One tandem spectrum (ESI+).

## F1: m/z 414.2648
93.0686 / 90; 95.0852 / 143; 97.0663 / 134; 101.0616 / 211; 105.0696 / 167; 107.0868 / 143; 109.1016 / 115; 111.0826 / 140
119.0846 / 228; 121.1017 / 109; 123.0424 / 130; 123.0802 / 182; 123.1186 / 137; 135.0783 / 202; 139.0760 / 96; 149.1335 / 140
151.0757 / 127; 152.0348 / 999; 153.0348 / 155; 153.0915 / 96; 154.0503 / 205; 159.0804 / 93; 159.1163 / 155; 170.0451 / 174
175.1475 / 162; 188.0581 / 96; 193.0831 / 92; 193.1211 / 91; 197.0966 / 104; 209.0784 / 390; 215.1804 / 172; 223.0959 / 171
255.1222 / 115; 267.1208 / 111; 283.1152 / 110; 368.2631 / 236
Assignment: Ion formula probably C25H36NO4+. Retention 6.1 min.
Assigned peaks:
  95.0852 C7H11+
  97.0663 C6H9O+
  105.0696 C8H9+
  107.0868 C8H11+
  109.1016 C8H13+
  121.1017 C9H13+
  139.0760 C8H11O2+
  149.1335 C11H17+
  151.0757 C9H11O2+
  152.0348 C7H6NO3+
  153.0915 C9H13O2+
  154.0503 C7H8NO3+
  159.0804 C11H11O+
  159.1163 C12H15+
  170.0451 C7H8NO4+
  175.1475 C13H19+
  197.0966 C14H13O+
  215.1804 C16H23+
  223.0959 C12H15O4+
Structure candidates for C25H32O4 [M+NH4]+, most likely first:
  Melengestrol acetate, C=C1CC2C3C=C(C)C4=CC(=O)CCC4(C)C3CCC2(C)C1(OC(C)=O)C(C)=O (0.26)
  something else (0.74)

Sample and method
Source: Subramaniula flavipila
Mass spectrometer: impact HD
Preparation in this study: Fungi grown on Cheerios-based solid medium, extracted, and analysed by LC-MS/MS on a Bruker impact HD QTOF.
Material: fungal culture extract
Medium: Cheerios-based medium
Dataset: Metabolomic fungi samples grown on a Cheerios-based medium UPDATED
